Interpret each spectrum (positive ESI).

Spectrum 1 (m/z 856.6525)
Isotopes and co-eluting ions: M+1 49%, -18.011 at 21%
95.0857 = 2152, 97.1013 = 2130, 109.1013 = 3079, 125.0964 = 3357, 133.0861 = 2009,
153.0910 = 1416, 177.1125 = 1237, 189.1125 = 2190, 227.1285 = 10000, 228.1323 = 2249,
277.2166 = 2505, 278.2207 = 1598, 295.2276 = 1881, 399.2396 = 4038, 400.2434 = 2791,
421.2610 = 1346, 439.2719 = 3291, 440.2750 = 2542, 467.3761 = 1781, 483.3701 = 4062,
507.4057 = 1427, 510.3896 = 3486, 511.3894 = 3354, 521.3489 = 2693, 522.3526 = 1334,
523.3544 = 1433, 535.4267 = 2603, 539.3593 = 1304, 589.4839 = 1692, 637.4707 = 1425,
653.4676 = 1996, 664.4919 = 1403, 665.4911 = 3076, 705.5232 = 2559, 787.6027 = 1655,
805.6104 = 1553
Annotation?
Tentative composition C48H90NO11+. Another ion of the same compound would help confirm this. RT = 3.6 min Energy setting: 35.
Fragment ions: m/z 805.6104 C47H83NO9+• | m/z 664.4919 C39H68O8+• | m/z 637.4707 C37H65O8+ | m/z 589.4839 C37H65O5+ | m/z 539.3593 C30H51O8+ | m/z 511.3894 C29H53NO6+• | m/z 507.4057 C31H55O5+ | m/z 483.3701 C28H51O6+ | m/z 467.3761 C31H49NO2+• | m/z 439.2719 C27H37NO4+• | m/z 421.2610 C27H35NO3+• | m/z 399.2396 C21H35O7+ | m/z 295.2276 C18H31O3+ | m/z 277.2166 C18H29O2+ | m/z 227.1285 C12H19O4+ | m/z 189.1125 C9H17O4+ | m/z 153.0910 C9H13O2+ | m/z 125.0964 C8H13O+ | m/z 109.1013 C8H13+ | m/z 97.1013 C7H13+ | m/z 95.0857 C7H11+

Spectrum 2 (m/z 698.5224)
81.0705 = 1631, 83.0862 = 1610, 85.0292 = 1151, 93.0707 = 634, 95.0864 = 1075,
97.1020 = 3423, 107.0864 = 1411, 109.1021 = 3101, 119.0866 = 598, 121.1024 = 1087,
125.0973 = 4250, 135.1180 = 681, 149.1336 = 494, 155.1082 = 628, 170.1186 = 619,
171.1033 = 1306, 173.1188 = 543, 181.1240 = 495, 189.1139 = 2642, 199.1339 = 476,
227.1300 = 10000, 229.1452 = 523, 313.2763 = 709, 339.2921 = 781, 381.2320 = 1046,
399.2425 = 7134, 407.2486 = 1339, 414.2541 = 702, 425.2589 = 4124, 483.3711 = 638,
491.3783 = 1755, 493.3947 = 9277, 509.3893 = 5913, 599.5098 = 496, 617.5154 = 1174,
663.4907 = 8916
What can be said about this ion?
Tentative composition C39H72NO9+. The spectrum may be mixed. RT = 3.6 min Energy setting: 35.

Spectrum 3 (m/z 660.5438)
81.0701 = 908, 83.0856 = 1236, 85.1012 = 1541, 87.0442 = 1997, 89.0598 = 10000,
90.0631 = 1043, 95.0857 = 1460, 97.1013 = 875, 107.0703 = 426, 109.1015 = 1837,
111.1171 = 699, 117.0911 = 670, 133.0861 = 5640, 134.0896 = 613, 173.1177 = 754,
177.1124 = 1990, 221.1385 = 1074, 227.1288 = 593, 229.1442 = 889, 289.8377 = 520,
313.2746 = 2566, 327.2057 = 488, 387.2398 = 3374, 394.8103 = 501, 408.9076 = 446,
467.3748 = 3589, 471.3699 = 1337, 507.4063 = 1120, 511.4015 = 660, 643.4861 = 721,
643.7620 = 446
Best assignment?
Low-mass fragments fit 173.1177 C9H17O3+, 133.0861 C6H13O3+, 117.0911 C6H13O2+, 111.1171 C8H15+, 109.1015 C8H13+, 97.1013 C7H13+, 95.0857 C7H11+, 89.0598 C4H9O2+, 87.0442 C4H7O2+, 85.1012 C6H13+, 83.0856 C6H11+, 81.0701 C6H9+. RT = 3.6 min Energy setting: 35.

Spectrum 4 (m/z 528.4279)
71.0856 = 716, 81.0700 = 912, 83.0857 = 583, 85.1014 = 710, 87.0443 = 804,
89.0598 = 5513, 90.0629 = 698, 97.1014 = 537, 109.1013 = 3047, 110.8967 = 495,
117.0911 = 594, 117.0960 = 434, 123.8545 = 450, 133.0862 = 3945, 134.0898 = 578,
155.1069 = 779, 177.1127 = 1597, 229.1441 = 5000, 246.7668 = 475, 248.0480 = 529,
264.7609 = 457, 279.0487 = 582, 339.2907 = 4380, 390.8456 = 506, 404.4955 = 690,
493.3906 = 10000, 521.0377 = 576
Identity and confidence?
Tentative composition C30H58NO6+. The spectrum may be mixed. RT = 3.6 min Energy setting: 35.
Fragment ions: m/z 493.3906 C30H53O5+ (loss of H2O + NH3) | m/z 339.2907 C21H39O3+ | m/z 229.1441 C12H21O4+ | m/z 155.1069 C9H15O2+ | m/z 117.0911 C6H13O2+ | m/z 109.1013 C8H13+ | m/z 97.1014 C7H13+ | m/z 87.0443 C4H7O2+ | m/z 85.1014 C6H13+ | m/z 83.0857 C6H11+ | m/z 81.0700 C6H9+ | m/z 71.0856 C5H11+

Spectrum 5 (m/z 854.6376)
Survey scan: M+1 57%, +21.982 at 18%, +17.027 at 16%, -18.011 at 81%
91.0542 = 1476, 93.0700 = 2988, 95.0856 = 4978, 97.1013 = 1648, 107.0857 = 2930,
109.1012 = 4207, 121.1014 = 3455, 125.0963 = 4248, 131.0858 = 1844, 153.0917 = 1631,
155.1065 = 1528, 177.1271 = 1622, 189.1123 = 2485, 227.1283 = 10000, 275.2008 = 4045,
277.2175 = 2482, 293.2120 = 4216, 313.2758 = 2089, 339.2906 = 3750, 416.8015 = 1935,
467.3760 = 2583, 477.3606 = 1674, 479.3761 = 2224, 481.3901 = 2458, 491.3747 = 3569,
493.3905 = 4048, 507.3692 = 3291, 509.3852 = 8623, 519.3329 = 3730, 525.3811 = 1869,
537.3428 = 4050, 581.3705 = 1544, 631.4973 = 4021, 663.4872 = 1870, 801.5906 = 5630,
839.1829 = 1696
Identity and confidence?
Low-mass fragments fit 153.0917 C9H13O2+, 131.0858 C10H11+, 125.0963 C8H13O+, 109.1012 C8H13+, 107.0857 C8H11+, 97.1013 C7H13+, 95.0856 C7H11+, 93.0700 C7H9+, 91.0542 C7H7+. RT = 3.6 min Energy setting: 35.

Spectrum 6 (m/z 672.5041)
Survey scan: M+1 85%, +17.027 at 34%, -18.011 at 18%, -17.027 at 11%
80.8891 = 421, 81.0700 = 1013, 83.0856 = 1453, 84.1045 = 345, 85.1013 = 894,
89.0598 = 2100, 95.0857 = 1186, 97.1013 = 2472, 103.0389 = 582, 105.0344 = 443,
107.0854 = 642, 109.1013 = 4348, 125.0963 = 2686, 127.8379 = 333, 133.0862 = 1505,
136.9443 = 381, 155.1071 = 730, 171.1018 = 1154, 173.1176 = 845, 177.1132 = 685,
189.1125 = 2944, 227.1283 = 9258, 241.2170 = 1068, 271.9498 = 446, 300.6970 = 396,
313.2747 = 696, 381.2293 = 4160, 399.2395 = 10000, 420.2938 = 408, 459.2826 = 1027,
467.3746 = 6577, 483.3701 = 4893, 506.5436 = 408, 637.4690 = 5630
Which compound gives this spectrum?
Tentative composition C37H70NO9+. RT = 3.6 min Energy setting: 35.
Fragment ions: m/z 637.4690 C37H65O8+ (loss of H2O + NH3) | m/z 483.3701 C28H51O6+ | m/z 467.3746 C28H51O5+ | m/z 459.2826 C23H41NO8+• | m/z 399.2395 C21H35O7+ | m/z 313.2747 C19H37O3+ | m/z 241.2170 C15H29O2+ | m/z 227.1283 C12H19O4+ | m/z 189.1125 C9H17O4+ | m/z 173.1176 C9H17O3+ | m/z 171.1018 C9H15O3+ | m/z 155.1071 C9H15O2+ | m/z 125.0963 C8H13O+ | m/z 109.1013 C8H13+ | m/z 107.0854 C8H11+ | m/z 105.0344 C7H5O+ | m/z 103.0389 C4H7O3+ | m/z 97.1013 C7H13+ | m/z 95.0857 C7H11+ | m/z 85.1013 C6H13+ | m/z 83.0856 C6H11+ | m/z 81.0700 C6H9+

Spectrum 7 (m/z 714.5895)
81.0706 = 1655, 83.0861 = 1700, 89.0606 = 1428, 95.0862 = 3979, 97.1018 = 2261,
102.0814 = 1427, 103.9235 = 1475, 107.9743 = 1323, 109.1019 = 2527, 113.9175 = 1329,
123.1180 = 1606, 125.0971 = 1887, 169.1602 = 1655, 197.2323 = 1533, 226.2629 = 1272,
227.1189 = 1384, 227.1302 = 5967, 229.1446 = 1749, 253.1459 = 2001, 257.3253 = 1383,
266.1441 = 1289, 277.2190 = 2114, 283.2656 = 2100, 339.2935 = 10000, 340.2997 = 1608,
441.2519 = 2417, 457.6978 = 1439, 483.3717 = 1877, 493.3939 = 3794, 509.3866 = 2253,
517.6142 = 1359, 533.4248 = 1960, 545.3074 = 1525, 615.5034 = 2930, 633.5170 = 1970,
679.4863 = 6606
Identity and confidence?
Tentative composition C41H80NO8+. Another ion of the same compound would help confirm this. The spectrum may be mixed. RT = 3.6 min Energy setting: 35.

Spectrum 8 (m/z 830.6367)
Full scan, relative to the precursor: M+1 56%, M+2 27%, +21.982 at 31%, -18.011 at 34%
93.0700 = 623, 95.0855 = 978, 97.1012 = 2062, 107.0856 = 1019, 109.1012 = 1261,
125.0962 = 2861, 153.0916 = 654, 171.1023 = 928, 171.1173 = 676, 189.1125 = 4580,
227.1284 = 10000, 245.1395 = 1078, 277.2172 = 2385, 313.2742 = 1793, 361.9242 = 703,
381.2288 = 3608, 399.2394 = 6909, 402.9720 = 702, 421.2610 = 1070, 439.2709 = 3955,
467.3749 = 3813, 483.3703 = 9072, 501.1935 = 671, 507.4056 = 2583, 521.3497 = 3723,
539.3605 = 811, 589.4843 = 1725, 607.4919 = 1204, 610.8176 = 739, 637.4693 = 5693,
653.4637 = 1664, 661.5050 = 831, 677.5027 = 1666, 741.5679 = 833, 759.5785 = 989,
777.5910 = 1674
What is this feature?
Tentative composition C46H88NO11+. RT = 3.6 min Energy setting: 35.
Fragment ions: m/z 777.5910 C46H81O9+ (loss of 2 H2O + NH3) | m/z 759.5785 C46H79O8+ (loss of H9NO3) | m/z 741.5679 C46H77O7+ (loss of H11NO4) | m/z 607.4919 C37H67O6+ | m/z 507.4056 C31H55O5+ | m/z 483.3703 C28H51O6+ | m/z 467.3749 C28H51O5+ | m/z 439.2709 C24H39O7+ | m/z 421.2610 C27H35NO3+• | m/z 399.2394 C21H35O7+ | m/z 381.2288 C21H33O6+ | m/z 313.2742 C19H37O3+ | m/z 277.2172 C18H29O2+ | m/z 245.1395 C12H21O5+ | m/z 227.1284 C12H19O4+ | m/z 189.1125 C9H17O4+ | m/z 171.1173 C13H15+ | m/z 171.1023 C9H15O3+ | m/z 153.0916 C9H13O2+ | m/z 125.0962 C8H13O+ | m/z 109.1012 C8H13+ | m/z 107.0856 C8H11+ | m/z 97.1012 C7H13+ | m/z 95.0855 C7H11+ | m/z 93.0700 C7H9+

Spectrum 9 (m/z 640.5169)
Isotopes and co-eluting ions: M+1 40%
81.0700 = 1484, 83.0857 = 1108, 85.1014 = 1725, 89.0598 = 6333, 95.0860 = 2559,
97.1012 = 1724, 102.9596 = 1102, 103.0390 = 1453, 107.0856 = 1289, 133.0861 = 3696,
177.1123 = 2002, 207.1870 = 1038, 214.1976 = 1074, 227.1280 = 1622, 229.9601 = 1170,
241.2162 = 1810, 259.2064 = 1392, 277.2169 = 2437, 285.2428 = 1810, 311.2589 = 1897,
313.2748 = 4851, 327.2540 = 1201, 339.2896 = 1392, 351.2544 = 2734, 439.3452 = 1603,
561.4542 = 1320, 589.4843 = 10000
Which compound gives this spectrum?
Likely formula C37H66O7 ([M+NH4]+, ion C37H70NO7+). RT = 3.6 min Energy setting: 35.
Fragment ions: m/z 561.4542 C35H61O5+ (loss of C2H9NO2) | m/z 351.2544 C21H35O4+ | m/z 339.2896 C21H39O3+ | m/z 327.2540 C19H35O4+ | m/z 313.2748 C19H37O3+ | m/z 311.2589 C19H35O3+ | m/z 285.2428 C17H33O3+ | m/z 277.2169 C18H29O2+ | m/z 259.2064 C18H27O+ | m/z 241.2162 C15H29O2+ | m/z 227.1280 C12H19O4+ | m/z 107.0856 C8H11+ | m/z 103.0390 C4H7O3+ | m/z 97.1012 C7H13+ | m/z 95.0860 C7H11+ | m/z 85.1014 C6H13+ | m/z 83.0857 C6H11+ | m/z 81.0700 C6H9+

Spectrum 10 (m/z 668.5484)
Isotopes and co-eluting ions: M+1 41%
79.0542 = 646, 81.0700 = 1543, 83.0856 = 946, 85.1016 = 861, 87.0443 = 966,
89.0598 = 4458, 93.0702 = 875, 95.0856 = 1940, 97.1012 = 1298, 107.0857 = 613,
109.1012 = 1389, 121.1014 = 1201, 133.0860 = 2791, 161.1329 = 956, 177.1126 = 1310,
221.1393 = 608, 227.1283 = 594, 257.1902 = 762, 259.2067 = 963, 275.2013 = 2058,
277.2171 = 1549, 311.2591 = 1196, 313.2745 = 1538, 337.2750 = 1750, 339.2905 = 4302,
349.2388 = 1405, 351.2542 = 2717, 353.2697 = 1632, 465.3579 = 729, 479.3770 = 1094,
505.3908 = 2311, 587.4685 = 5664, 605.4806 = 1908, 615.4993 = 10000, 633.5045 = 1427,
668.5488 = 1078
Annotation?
Likely formula C39H70O7 ([M+NH4]+, ion C39H74NO7+). RT = 3.6 min Energy setting: 35.
Fragment ions: m/z 668.5488 C39H74NO7+ precursor | m/z 615.4993 C39H67O5+ (loss of 2 H2O + NH3) | m/z 605.4806 C37H65O6+ (loss of C2H9NO) | m/z 587.4685 C37H63O5+ (loss of C2H11NO2) | m/z 465.3579 C28H49O5+ | m/z 353.2697 C21H37O4+ | m/z 351.2542 C21H35O4+ | m/z 349.2388 C21H33O4+ | m/z 339.2905 C21H39O3+ | m/z 337.2750 C21H37O3+ | m/z 313.2745 C19H37O3+ | m/z 311.2591 C19H35O3+ | m/z 277.2171 C18H29O2+ | m/z 275.2013 C18H27O2+ | m/z 259.2067 C18H27O+ | m/z 257.1902 C18H25O+ | m/z 227.1283 C12H19O4+ | m/z 161.1329 C12H17+ | m/z 109.1012 C8H13+ | m/z 107.0857 C8H11+ | m/z 97.1012 C7H13+ | m/z 95.0856 C7H11+ | m/z 93.0702 C7H9+ | m/z 87.0443 C4H7O2+ | m/z 85.1016 C6H13+ | m/z 83.0856 C6H11+ | m/z 81.0700 C6H9+ | m/z 79.0542 C6H7+

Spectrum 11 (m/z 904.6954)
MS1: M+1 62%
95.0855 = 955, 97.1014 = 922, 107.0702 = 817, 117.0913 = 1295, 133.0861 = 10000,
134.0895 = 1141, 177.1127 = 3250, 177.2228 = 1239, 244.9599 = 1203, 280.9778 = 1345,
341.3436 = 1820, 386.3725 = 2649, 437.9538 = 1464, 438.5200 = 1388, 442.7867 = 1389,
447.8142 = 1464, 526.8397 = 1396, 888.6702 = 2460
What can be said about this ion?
Tentative composition C46H98NO15+. This scan alone may not settle the call. RT = 3.6 min Energy setting: 35.

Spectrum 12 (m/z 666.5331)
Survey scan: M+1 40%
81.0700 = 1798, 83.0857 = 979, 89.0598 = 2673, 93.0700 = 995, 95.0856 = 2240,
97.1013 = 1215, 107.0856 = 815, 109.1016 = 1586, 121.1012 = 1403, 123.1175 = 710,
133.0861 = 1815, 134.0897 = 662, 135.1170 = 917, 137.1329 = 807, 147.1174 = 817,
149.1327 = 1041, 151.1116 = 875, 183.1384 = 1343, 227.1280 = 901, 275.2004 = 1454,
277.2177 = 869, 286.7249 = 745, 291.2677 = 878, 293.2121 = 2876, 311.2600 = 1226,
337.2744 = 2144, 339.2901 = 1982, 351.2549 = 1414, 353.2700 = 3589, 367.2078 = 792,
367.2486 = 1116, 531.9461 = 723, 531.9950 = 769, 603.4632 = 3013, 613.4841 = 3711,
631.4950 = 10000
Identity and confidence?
Tentative composition C39H72NO7+. RT = 3.6 min Energy setting: 35.
Fragment ions: m/z 631.4950 C39H67O6+ (loss of H2O + NH3) | m/z 613.4841 C39H65O5+ (loss of 2 H2O + NH3) | m/z 603.4632 C37H63O6+ (loss of C2H9NO) | m/z 367.2486 C21H35O5+ | m/z 353.2700 C21H37O4+ | m/z 351.2549 C24H33NO+• | m/z 339.2901 C21H39O3+ | m/z 337.2744 C21H37O3+ | m/z 311.2600 C22H33N+• | m/z 293.2121 C18H29O3+ | m/z 291.2677 C20H35O+ | m/z 275.2004 C18H27O2+ | m/z 227.1280 C12H19O4+ | m/z 183.1384 C11H19O2+ | m/z 151.1116 C10H15O+ | m/z 149.1327 C11H17+ | m/z 147.1174 C11H15+ | m/z 137.1329 C10H17+ | m/z 123.1175 C9H15+ | m/z 109.1016 C8H13+ | m/z 107.0856 C8H11+ | m/z 97.1013 C7H13+ | m/z 95.0856 C7H11+ | m/z 93.0700 C7H9+ | m/z 83.0857 C6H11+ | m/z 81.0700 C6H9+

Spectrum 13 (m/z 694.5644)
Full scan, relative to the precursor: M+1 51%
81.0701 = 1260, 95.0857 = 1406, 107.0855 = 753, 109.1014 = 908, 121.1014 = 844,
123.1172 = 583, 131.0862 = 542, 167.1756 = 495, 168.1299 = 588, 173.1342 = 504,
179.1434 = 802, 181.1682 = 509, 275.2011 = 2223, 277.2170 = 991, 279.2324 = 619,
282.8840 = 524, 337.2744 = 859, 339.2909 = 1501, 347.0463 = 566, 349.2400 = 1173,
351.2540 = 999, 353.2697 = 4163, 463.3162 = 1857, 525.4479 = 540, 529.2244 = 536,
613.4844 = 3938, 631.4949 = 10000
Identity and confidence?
Candidate ion formulas, none certain: C41H76NO7+ 0.85. If right, neutral C41H75NO7, [M+H]+. Assuming C41H76NO7+: main product ions: 631.4949 C39H67O6+, 613.4844 C39H65O5+, 353.2697 C21H37O4+, 351.2540 C21H35O4+, 339.2909 C21H39O3+, 337.2744 C21H37O3+, 279.2324 C18H31O2+, 277.2170 C18H29O2+, 275.2011 C18H27O2+, 179.1434 C12H19O+, 131.0862 C10H11+, 123.1172 C9H15+, 109.1014 C8H13+, 107.0855 C8H11+, 95.0857 C7H11+, 81.0701 C6H9+. RT = 3.6 min Energy setting: 35.

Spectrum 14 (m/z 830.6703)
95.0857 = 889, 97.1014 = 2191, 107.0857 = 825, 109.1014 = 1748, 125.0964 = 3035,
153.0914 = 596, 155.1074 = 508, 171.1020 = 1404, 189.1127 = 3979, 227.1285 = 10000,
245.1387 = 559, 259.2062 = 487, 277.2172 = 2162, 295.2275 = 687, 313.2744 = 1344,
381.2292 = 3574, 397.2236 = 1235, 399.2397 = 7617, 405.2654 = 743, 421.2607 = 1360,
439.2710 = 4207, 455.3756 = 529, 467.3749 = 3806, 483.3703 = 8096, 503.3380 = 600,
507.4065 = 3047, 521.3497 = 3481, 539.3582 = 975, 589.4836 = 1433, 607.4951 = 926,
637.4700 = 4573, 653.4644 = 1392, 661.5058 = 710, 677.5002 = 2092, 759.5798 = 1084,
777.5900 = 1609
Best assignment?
Low-mass fragments fit 171.1020 C9H15O3+, 155.1074 C9H15O2+, 153.0914 C9H13O2+, 125.0964 C8H13O+, 109.1014 C8H13+, 107.0857 C8H11+, 97.1014 C7H13+, 95.0857 C7H11+. The spectrum may be mixed. RT = 3.6 min Energy setting: 35.

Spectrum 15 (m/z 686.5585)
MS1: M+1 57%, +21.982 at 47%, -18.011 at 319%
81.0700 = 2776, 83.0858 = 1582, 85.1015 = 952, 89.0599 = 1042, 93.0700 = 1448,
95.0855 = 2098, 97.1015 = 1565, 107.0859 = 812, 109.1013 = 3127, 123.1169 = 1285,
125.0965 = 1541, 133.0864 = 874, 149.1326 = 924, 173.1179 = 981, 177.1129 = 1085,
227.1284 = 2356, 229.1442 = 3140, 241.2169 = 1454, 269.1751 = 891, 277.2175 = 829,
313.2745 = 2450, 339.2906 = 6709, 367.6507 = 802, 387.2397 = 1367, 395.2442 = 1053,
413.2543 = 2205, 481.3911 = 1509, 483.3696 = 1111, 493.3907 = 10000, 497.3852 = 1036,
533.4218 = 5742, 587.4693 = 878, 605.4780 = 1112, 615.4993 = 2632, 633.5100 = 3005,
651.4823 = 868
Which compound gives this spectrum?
Tentative composition C39H76NO8+. RT = 3.6 min Energy setting: 35.
Fragment ions: m/z 633.5100 C39H69O6+ (loss of 2 H2O + NH3) | m/z 615.4993 C39H67O5+ (loss of H9NO3) | m/z 605.4780 C37H65O6+ (loss of C2H11NO2) | m/z 587.4693 C37H63O5+ (loss of C2H13NO3) | m/z 497.3852 C29H53O6+ | m/z 483.3696 C28H51O6+ | m/z 481.3911 C29H53O5+ | m/z 387.2397 C20H35O7+ | m/z 339.2906 C21H39O3+ | m/z 313.2745 C19H37O3+ | m/z 277.2175 C18H29O2+ | m/z 269.1751 C15H25O4+ | m/z 241.2169 C15H29O2+ | m/z 229.1442 C12H21O4+ | m/z 227.1284 C12H19O4+ | m/z 173.1179 C9H17O3+ | m/z 149.1326 C11H17+ | m/z 125.0965 C8H13O+ | m/z 123.1169 C9H15+ | m/z 109.1013 C8H13+ | m/z 107.0859 C8H11+ | m/z 97.1015 C7H13+ | m/z 95.0855 C7H11+ | m/z 93.0700 C7H9+ | m/z 85.1015 C6H13+ | m/z 83.0858 C6H11+ | m/z 81.0700 C6H9+

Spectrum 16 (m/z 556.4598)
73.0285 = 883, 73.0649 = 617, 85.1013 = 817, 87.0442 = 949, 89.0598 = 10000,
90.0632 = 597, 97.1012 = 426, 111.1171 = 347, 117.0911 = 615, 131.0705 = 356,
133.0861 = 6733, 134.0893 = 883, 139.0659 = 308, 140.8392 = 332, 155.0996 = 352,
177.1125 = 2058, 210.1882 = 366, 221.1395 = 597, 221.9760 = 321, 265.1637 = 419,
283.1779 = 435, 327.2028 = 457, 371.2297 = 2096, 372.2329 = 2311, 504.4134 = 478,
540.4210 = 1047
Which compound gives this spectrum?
Low-mass fragments fit 133.0861 C6H13O3+, 117.0911 C6H13O2+, 89.0598 C4H9O2+, 87.0442 C4H7O2+, 85.1013 C6H13+, 73.0649 C4H9O+, 73.0285 C3H5O2+. The spectrum may be mixed. RT = 3.6 min Energy setting: 35.

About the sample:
Organism: Homo sapiens
Mass spectrometer: Obitrap ID-X Tribrid
Material: tibial bone
Time: 2-10 days (fresh, pre-placement)
Method: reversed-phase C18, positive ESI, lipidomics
Clinical group: deceased body donor
Decomposition stage: Fresh
Dataset: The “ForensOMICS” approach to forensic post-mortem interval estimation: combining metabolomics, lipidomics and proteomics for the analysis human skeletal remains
